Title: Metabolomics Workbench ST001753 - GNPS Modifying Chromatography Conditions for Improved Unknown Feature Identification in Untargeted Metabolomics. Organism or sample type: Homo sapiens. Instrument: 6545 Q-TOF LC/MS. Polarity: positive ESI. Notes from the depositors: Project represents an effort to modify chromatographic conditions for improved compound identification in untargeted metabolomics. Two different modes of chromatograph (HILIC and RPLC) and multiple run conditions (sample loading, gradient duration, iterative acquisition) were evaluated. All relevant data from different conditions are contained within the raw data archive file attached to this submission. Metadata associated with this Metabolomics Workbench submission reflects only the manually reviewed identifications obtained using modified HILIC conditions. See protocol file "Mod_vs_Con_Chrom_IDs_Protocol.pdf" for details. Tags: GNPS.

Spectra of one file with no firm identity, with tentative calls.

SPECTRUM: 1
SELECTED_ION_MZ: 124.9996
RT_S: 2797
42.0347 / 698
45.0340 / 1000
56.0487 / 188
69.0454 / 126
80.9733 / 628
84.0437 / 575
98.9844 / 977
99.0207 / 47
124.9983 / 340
Likely formula C2H5O4P ([M+H]+, ion C2H6O4P+). (p = 0.72).
Structure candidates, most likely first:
  O=P1(O)OCCO1 as [M+H]+ (0.39)
  2-Hydroxyethyl phosphate, O=P(O)(O)OCCO as [M+H-H2O]+ (0.08)
  none of these (0.53)
Assigned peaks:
  124.9983: C2H6O4P+ (precursor)
  98.9844: H4O4P+ loss of C2H2
  80.9733: H2O3P+ loss of C2H4O
  45.0340: C2H5O+ loss of HPO3

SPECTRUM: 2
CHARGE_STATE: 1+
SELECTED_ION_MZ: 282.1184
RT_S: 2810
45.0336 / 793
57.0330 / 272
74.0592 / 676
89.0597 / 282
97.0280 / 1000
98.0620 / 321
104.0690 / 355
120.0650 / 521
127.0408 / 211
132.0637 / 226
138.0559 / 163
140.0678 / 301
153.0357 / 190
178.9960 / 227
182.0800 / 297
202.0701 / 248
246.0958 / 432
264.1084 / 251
Mass differences fit H2O to 264.1084, C6H10O5 to 120.0650. Candidate ion formulas, none certain: C10H20NO8+ (62% of fragment height). If right, neutral C10H19NO8, [M+H]+. Assuming C10H20NO8+: fragment formulas: 264.1084 C10H18NO7+, 246.0958 C10H16NO6+, 202.0701 C8H12NO5+, 182.0800 C9H12NO3+, 120.0650 C4H10NO3+, 97.0280 C5H5O2+, 89.0597 C4H9O2+, 74.0592 C3H8NO+, 57.0330 C3H5O+, 45.0336 C2H5O+.

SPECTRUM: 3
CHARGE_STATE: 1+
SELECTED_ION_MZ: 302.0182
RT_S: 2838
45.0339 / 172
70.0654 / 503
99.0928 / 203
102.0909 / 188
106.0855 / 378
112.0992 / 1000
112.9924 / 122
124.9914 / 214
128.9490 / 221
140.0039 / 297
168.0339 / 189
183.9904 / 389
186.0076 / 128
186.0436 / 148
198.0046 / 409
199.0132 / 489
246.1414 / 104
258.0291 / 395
Mass differences fit CO2 to 258.0291. Fragments with one fitting formula: 70.0654 C4H8N+, 45.0339 C2H5O+. Commonly read as 70.0654 (proline immonium), though other structures fit.

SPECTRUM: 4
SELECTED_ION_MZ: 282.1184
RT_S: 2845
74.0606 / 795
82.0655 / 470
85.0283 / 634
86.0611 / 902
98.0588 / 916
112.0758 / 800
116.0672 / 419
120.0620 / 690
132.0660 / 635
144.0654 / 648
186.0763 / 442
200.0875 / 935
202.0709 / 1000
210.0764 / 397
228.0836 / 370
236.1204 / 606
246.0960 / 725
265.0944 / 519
Best ion formula, uncertain: C10H20NO8+. (p = 0.59).
Structure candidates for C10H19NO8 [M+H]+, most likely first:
  O-(alpha-mannosyl)-threonine, CC(OC1OC(CO)C(O)C(O)C1O)C(N)C(=O)O (0.10)
  CC(O)C(NCC(=O)C(O)C(O)C(O)CO)C(=O)O (0.07)
  N-(1-Deoxy-1-fructosyl)threonine, CC(O)C(NCC1(O)OC(CO)C(O)C1O)C(=O)O (0.04)
  none of these (0.79)
Assigned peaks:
  246.0960: C10H16NO6+ loss of 2 H2O
  210.0764: C10H12NO4+ loss of H8O4
  202.0709: C8H12NO5+ loss of C2H8O3
  186.0763: C8H12NO4+ loss of C2H8O4
  144.0654: C6H10NO3+
  132.0660: C5H10NO3+
  112.0758: C6H10NO+
  85.0283: C4H5O2+
  82.0655: C5H8N+
  74.0606: C3H8NO+

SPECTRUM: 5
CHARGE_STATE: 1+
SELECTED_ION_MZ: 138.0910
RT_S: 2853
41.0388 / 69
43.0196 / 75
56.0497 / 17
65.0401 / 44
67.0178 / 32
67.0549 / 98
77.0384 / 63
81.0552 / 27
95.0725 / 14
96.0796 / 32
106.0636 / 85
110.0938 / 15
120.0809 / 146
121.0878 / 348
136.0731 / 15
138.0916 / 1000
Likely formula C8H11NO ([M+H]+, ion C8H12NO+). (p = 0.72).
Structure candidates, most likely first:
  1-hydroxy-2,3,6-trimethylpyridin-1-ium, Cc1ccc(C)[n+](O)c1C as [M]+ (0.13)
  1-hydroxy-3,4,5-trimethylpyridin-1-ium, Cc1c[n+](O)cc(C)c1C as [M]+ (0.08)
  1-hydroxy-2,3,4-trimethylpyridin-1-ium, Cc1cc[n+](O)c(C)c1C as [M]+ (0.05)
  2,4,5-trimethyl-1-oxidopyridin-1-ium, Cc1cc(C)[n+]([O-])cc1C as [M+H]+ (0.04)
  2,4,6-Trimethylpyridine 1-oxide, Cc1cc(C)[n+]([O-])c(C)c1 as [M+H]+ (0.03)
  none of these (0.67)
Assigned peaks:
  138.0916: C8H12NO+ (precursor)
  121.0878: C8H11N+•
  120.0809: C8H10N+ loss of H2O
  77.0384: C6H5+ loss of C2H7NO
  67.0549: C5H7+ loss of C3H5NO
  67.0178: C4H3O+ loss of C4H9N
  56.0497: C3H6N+ loss of C5H6O
  41.0388: C3H5+ loss of C5H7NO

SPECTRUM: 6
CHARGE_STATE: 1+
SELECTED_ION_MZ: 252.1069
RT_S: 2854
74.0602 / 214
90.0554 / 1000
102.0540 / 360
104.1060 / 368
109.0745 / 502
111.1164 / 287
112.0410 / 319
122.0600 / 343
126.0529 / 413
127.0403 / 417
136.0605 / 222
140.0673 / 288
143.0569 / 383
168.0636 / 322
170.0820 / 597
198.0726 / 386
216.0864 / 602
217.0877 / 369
Best ion formula, uncertain: C9H18NO7+. (p = 0.83).
Structure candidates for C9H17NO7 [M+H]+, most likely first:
  CC(OC(C(N)C=O)C(O)C(O)CO)C(=O)O (0.14)
  N-(1-Deoxy-1-fructosyl)alanine, CC(NCC1(O)OC(CO)C(O)C1O)C(=O)O (0.07)
  CC(O)C(=O)NC1C(O)OC(CO)C(O)C1O (in silico) (0.05)
  none of these (0.74)
Assigned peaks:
  216.0864: C9H14NO5+ loss of 2 H2O
  170.0820: C8H12NO3+ loss of CH6O4
  136.0605: C4H10NO4+
  122.0600: C7H8NO+
  111.1164: C8H15+
  104.1060: C5H14NO+
  102.0540: C4H8NO2+
  90.0554: C3H8NO2+
  74.0602: C3H8NO+

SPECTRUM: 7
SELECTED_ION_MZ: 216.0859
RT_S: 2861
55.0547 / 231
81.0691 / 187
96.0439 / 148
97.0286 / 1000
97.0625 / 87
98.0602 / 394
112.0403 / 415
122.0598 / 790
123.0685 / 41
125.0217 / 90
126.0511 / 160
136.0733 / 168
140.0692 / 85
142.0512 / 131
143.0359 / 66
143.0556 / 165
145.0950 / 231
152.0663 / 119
Best ion formula, uncertain: C9H14NO5+. This scan alone may not settle the call. (p = 0.78).
Structure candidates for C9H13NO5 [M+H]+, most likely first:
  CC1=NC(C(=O)CC(CO)C(=O)O)CO1 (0.08)
  O=C1OCC(O)C(=O)C1=CNCCCO (in silico) (0.03)
  4-acetyl-3-(carboxymethyl)pyrrolidine-2-carboxylic acid, CC(=O)C1CNC(C(=O)O)C1CC(=O)O (0.03)
  none of these (0.86)
Assigned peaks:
  122.0598: C7H8NO+ loss of C2H6O4
  98.0602: C5H8NO+
  97.0286: C5H5O2+
  96.0439: C5H6NO+
  81.0691: C6H9+
  55.0547: C4H7+

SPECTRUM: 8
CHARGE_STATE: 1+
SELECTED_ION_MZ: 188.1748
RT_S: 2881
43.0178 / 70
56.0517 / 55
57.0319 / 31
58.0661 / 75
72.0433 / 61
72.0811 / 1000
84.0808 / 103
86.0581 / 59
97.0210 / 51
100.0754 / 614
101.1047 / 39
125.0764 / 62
Likely N1-Acetylspermidine, CC(=O)NCCCNCCCCN (C9H21N3O, [M+H]+). Likely class: Carboximidic acids and derivatives. (p = 0.71).
Structure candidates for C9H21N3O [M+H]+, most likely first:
  N1-Acetylspermidine, CC(=O)NCCCNCCCCN (0.71)
  none of these (0.29)
Assigned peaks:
  100.0754: C5H10NO+ from *CCCNC(C)=O
  84.0808: C5H10N+
  72.0811: C4H10N+ from *CCCCN
  58.0661: C3H8N+
  43.0178: C2H3O+

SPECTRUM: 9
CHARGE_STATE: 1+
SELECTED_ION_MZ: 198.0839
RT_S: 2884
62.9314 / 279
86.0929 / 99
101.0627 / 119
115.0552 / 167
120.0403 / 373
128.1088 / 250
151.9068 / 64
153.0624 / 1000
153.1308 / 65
Likely Citrulline, NC(=O)NCCCC(N)C(=O)O (C6H13N3O3, [M+Na]+). Another ion of the same compound would help confirm this. (p = 0.85).
Assigned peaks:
  153.0624: C5H10N2NaO2+ loss of CH3NO

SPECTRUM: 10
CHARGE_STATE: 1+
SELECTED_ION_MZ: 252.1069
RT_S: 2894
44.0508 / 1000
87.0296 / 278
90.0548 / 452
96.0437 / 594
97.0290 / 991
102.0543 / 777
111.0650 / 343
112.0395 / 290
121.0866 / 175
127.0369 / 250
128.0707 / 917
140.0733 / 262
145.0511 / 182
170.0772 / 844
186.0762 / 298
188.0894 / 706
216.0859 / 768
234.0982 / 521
Likely formula C9H17NO7 ([M+H]+, ion C9H18NO7+). (p = 0.73).
Structure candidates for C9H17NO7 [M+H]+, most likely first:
  CC(OC(C(N)C=O)C(O)C(O)CO)C(=O)O (0.14)
  N-(1-deoxy-fructopyranos-1-yl)-alanine betaine, CC(NCC1(O)OCC(O)C(O)C1O)C(=O)O (0.13)
  CC(N)C(=O)OCC(=O)C(O)C(O)C(O)CO (0.10)
  none of these (0.63)
Assigned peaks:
  234.0982: C9H16NO6+ loss of H2O
  216.0859: C9H14NO5+ loss of 2 H2O
  186.0762: C8H12NO4+ loss of CH6O3
  128.0707: C6H10NO2+
  121.0866: C5H13O3+
  112.0395: C5H6NO2+
  102.0543: C4H8NO2+
  97.0290: C5H5O2+
  96.0437: C5H6NO+
  90.0548: C3H8NO2+

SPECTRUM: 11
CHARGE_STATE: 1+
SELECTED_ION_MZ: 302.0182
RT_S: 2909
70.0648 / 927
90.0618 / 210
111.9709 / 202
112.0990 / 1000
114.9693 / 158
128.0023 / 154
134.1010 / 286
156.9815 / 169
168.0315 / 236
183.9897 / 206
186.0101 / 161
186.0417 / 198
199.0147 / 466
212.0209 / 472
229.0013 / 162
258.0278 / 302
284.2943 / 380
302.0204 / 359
Mass differences fit CO2 to 258.0278. Fragments with one fitting formula: 70.0648 C4H8N+. Commonly read as 70.0648 (proline immonium), though other structures fit.

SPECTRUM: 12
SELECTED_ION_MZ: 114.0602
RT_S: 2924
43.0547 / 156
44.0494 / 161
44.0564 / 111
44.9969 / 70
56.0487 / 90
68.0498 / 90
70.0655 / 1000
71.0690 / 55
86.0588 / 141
Not annotated.

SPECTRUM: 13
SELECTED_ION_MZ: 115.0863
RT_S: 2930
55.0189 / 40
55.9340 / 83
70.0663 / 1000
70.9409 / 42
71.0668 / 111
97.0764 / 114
Mass differences fit H2O to 97.0764. Fragments with one fitting formula: 97.0764 C5H9N2+.

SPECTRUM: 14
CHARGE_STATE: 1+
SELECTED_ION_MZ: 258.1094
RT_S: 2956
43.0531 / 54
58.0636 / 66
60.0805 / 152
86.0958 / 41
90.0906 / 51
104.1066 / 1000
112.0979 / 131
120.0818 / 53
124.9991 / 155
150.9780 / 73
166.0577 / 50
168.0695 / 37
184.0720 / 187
Fragments with one fitting formula: 104.1066 C5H14NO+, 90.0906 C4H12NO+, 60.0805 C3H10N+. Commonly read as 104.1066 (choline), though other structures fit. Candidate ion formulas, none certain: C8H21NO6P+ (53% of fragment height). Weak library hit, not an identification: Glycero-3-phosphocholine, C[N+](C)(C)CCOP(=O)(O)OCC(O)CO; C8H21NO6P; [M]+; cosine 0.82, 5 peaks.

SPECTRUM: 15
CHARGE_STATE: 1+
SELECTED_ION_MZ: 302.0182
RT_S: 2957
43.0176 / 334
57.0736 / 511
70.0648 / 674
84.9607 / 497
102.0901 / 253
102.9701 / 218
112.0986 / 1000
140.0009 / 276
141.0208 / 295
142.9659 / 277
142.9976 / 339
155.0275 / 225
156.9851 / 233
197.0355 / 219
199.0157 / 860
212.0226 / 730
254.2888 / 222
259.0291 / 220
Fragments with one fitting formula: 142.9976 C5H3O5+, 70.0648 C4H8N+, 43.0176 C2H3O+. Commonly read as 70.0648 (proline immonium), though other structures fit.

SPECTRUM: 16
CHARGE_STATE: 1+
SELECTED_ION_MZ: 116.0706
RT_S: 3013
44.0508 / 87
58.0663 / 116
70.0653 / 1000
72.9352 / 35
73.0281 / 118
Tentatively Proline, O=C(O)C1CCCN1 (C5H9NO2, [M+H]+). Likely class: Carboxylic acids and derivatives. (p = 0.53).
Structure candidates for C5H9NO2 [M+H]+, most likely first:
  Proline, O=C(O)C1CCCN1 (0.53)
  none of these (0.47)
Assigned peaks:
  73.0281: C3H5O2+ loss of C2H5N
  70.0653: C4H8N+ loss of CH2O2

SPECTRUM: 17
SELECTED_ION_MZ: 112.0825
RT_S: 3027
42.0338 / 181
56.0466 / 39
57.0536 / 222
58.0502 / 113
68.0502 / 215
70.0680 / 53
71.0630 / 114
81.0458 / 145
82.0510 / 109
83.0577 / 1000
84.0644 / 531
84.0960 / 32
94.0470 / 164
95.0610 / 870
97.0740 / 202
Mass differences fit 3 H2O to 58.0502.

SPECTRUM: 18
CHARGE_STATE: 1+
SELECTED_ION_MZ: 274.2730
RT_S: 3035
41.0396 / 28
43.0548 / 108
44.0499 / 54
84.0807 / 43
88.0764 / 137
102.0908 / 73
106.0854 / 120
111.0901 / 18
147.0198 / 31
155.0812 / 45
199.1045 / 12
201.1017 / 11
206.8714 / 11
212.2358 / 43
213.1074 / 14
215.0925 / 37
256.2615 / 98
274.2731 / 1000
[M+H]+ of C16H35NO2; a weak lead is Lauryldiethanolamine, CCCCCCCCCCCCN(CCO)CCO or something close to it. (p = 0.60).
Structure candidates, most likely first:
  Lauryldiethanolamine, CCCCCCCCCCCCN(CCO)CCO as [M+H]+ (0.39)
  Palmitic acid, CCCCCCCCCCCCCCCC(=O)O as [M+NH4]+ (0.26)
  none of these (0.35)
Assigned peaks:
  274.2731: C16H36NO2+ (precursor)
  212.2358: C14H30N+ loss of C2H6O2
  106.0854: C4H12NO2+
  102.0908: C5H12NO+
  88.0764: C4H10NO+
  84.0807: C5H10N+
  44.0499: C2H6N+
  43.0548: C3H7+

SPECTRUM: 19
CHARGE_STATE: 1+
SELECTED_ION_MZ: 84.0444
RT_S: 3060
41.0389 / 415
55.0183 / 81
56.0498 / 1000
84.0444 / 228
Likely formula C4H5NO ([M+H]+, ion C4H6NO+). (p = 0.78).
Structure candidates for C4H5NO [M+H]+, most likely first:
  1H-pyrrol-2-ol, Oc1ccc[nH]1 (0.07)
  3-methylideneazetidin-2-one, C=C1CNC1=O (0.05)
  allyl isocyanate, C=CCN=C=O (0.04)
  none of these (0.84)
Assigned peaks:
  84.0444: C4H6NO+ (precursor)
  56.0498: C3H6N+ loss of CO
  55.0183: C3H3O+ loss of CH3N
  41.0389: C3H5+ loss of HNCO

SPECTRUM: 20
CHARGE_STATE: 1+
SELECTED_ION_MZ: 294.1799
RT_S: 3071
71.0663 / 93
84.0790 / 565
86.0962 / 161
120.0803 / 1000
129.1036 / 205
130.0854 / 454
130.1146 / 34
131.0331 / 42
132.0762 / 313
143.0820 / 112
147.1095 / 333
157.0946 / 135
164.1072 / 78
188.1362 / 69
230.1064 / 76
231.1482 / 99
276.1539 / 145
Fragments with one fitting formula: 164.1072 C10H14NO+, 120.0803 C8H10N+, 86.0962 C5H12N+. Commonly read as 120.0803 (phenylalanine immonium), 86.0962 (leucine or isoleucine immonium), though other structures fit.

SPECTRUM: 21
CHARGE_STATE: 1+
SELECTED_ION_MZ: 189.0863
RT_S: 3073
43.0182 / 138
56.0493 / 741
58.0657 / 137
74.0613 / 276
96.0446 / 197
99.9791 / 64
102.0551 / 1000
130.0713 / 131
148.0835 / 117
Likely formula C7H12N2O4 ([M+H]+, ion C7H13N2O4+). (p = 0.81).
Structure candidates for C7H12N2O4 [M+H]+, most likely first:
  2-[3-(carboxymethyl)imidazolidin-1-yl]acetic acid, O=C(O)CN1CCN(CC(=O)O)C1 (0.28)
  none of these (0.72)
Assigned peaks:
  102.0551: C4H8NO2+ loss of C3H5NO2
  96.0446: C5H6NO+ loss of C2H7NO3
  58.0657: C3H8N+
  56.0493: C3H6N+
  43.0182: C2H3O+

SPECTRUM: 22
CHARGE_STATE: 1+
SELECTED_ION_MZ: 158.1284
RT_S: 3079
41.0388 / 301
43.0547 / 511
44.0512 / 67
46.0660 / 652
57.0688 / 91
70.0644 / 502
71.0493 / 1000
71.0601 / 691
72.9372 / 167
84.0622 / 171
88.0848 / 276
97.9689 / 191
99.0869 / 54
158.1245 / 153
Likely formula C7H15N3O ([M+H]+, ion C7H16N3O+). (p = 0.82).
Assigned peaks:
  71.0601: C3H7N2+ loss of C4H9NO
  71.0493: C4H7O+ loss of C3H9N3
  70.0644: C4H8N+ loss of C3H8N2O
  57.0688: C4H9+
  46.0660: C2H8N+
  43.0547: C3H7+
  41.0388: C3H5+

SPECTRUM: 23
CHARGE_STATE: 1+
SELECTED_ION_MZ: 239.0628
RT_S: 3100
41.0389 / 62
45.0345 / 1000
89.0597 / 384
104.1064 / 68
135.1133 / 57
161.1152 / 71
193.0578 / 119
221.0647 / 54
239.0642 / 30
Mass differences fit CH2O2 to 193.0578. Fragments with one fitting formula: 89.0597 C4H9O2+, 41.0389 C3H5+. Commonly read as 89.0597 (polyethylene glycol unit), though other structures fit.

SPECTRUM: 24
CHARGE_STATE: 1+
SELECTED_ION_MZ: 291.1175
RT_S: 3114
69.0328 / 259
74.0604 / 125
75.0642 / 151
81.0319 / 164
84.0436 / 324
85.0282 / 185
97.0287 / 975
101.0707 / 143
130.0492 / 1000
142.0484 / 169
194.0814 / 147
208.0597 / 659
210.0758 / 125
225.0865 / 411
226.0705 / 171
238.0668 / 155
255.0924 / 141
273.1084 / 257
Best ion formula, uncertain: C11H19N2O7+. (p = 0.66).
Structure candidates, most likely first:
  Chrysopine, NC(=O)CCC1NCC2(OCC(O)C(O)C2O)OC1=O as [M+H]+ (0.14)
  NC(=O)CCC(NCC(=O)C(O)C(O)C(O)CO)C(=O)O as [M+H-H2O]+ (0.05)
  none of these (0.81)
Assigned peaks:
  273.1084: C11H17N2O6+ loss of H2O
  226.0705: C10H12NO5+ loss of CH7NO2
  225.0865: C10H13N2O4+ loss of CH6O3
  210.0758: C10H12NO4+ loss of CH7NO3
  208.0597: C10H10NO4+ loss of CH9NO3
  194.0814: C10H12NO3+ loss of CH7NO4
  130.0492: C5H8NO3+
  101.0707: C4H9N2O+
  97.0287: C5H5O2+
  85.0282: C4H5O2+
  84.0436: C4H6NO+
  74.0604: C3H8NO+
  69.0328: C4H5O+

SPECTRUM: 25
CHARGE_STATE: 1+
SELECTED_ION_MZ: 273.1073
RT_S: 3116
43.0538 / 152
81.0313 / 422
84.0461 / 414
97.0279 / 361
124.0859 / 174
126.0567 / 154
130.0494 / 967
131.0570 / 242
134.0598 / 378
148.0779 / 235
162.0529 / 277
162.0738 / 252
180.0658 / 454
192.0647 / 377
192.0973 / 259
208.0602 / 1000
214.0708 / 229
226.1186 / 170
Best ion formula, uncertain: C11H17N2O6+. Likely class: Carboxylic acids and derivatives. (p = 0.82).
Assigned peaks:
  214.0708: C9H12NO5+ loss of C2H5NO
  208.0602: C10H10NO4+ loss of CH7NO2
  192.0647: C10H10NO3+ loss of CH7NO3
  180.0658: C9H10NO3+ loss of C2H7NO3
  134.0598: C8H8NO+
  130.0494: C5H8NO3+
  97.0279: C5H5O2+
  43.0538: C3H7+
